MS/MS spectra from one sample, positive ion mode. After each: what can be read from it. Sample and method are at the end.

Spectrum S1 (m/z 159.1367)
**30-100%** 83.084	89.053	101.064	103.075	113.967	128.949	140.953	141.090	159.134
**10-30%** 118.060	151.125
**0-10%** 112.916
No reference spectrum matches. No formula scored well. Mass differences fit C4H8 to 103.075. Small ions: 83.084 C6H11+. Retention time: 5.2 min.

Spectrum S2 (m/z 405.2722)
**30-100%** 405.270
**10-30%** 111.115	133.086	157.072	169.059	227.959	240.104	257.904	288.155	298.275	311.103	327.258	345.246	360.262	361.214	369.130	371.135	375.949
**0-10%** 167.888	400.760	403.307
Composition C21H38N2NaO4+; not identified further. Another ion of the same compound would help confirm this. Retention time: 6.1 min.

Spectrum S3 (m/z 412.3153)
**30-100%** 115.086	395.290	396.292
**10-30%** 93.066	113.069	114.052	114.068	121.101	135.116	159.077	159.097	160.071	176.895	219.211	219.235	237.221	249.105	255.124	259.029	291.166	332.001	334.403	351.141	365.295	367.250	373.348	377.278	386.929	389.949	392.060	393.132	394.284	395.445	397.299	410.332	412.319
Ion formula probably C22H42N3O4+. Retention time: 6.0 min.

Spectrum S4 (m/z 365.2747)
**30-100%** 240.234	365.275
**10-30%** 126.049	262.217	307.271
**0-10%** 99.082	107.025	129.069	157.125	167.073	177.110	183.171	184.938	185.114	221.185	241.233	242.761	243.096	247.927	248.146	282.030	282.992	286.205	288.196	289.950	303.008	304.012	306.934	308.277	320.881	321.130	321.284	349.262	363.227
Composition C19H38N2NaO3+; not identified further. This scan alone may not settle the call. Retention time: 4.7 min.

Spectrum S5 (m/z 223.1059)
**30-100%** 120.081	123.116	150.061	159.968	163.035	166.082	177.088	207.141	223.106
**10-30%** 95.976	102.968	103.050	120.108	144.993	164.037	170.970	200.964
Ion formula probably C11H15N2O3+. This scan alone may not settle the call. Much of the strong signal is not assigned to this ion. Retention time: 1.0 min.

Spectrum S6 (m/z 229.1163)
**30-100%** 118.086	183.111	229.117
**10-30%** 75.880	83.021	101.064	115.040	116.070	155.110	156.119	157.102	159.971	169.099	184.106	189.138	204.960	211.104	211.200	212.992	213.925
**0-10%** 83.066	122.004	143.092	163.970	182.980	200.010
Composition C10H17N2O4+; not identified further. This scan alone may not settle the call. Retention time: 1.7 min.

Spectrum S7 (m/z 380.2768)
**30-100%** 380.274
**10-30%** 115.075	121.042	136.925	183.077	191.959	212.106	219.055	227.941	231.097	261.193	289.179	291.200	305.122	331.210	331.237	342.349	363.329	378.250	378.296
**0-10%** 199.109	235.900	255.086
Ion formula probably C20H39NNaO4+. Another ion of the same compound would help confirm this. Much of the strong signal is not assigned to this ion. Retention time: 5.6 min.

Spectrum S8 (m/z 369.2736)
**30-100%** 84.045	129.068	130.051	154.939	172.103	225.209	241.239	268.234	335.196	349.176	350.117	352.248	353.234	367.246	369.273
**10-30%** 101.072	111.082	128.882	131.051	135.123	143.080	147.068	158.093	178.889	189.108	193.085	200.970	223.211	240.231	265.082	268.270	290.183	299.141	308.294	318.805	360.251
Ion formula probably C20H37N2O4+. This scan alone may not settle the call. Much of the strong signal is not assigned to this ion. Retention time: 5.8 min.

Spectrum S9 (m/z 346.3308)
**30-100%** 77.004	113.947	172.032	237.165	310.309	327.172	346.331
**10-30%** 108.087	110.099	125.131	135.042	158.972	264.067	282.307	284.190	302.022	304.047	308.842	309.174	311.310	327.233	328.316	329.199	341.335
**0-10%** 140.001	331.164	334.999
Ion formula probably C20H44NO3+. This scan alone may not settle the call. Much of the strong signal is not assigned to this ion. Retention time: 6.0 min.

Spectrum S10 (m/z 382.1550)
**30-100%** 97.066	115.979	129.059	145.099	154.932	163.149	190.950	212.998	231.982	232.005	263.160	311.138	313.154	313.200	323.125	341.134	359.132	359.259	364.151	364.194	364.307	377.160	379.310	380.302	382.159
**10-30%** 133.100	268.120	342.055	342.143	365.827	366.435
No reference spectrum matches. No formula scored well. Small ions: 163.149 C12H19+, 97.066 C6H9O+. Retention time: 5.7 min.

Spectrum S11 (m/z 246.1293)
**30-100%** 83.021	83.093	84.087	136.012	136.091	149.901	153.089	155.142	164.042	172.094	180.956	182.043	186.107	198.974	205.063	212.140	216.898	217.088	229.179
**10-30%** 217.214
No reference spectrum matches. No formula scored well. Mass differences fit H2S to 212.140, C2H4O2 to 186.107. Retention time: 5.2 min.

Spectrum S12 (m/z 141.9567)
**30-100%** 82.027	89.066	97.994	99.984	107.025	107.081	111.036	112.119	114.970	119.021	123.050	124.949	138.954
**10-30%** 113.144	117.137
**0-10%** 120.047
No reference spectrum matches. No formula scored well. Retention time: 1.7 min.

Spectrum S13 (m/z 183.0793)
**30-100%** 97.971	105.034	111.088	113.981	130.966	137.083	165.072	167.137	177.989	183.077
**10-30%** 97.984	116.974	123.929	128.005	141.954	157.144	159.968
Ion formula probably C11H12NaO+. Another ion of the same compound would help confirm this. Much of the strong signal is not assigned to this ion. Retention time: 5.7 min.

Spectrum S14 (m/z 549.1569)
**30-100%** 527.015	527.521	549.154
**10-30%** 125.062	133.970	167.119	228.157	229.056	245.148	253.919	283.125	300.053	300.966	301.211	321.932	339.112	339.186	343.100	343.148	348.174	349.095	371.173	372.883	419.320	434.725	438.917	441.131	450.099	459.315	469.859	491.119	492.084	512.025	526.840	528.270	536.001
Ion formula probably C24H30NaO13+. Another ion of the same compound would help confirm this. Much of the strong signal is not assigned to this ion. Retention time: 3.4 min.

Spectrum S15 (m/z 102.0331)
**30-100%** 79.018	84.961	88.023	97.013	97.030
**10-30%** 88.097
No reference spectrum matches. No formula scored well. Retention time: 3.6 min.

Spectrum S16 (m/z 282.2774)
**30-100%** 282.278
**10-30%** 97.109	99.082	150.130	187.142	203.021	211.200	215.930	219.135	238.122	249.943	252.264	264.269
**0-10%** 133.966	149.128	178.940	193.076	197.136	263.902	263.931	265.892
Ion formula probably C18H36NO+. This scan alone may not settle the call. Retention time: 5.6 min.

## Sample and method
Source: Homo sapiens
Mass spectrometer: maXis
Material: skin swab, Foot
Time: week 0
Treatment: personal products before study
Method: C18 positive ESI, maXis Q-TOF
Clinical group: healthy
Data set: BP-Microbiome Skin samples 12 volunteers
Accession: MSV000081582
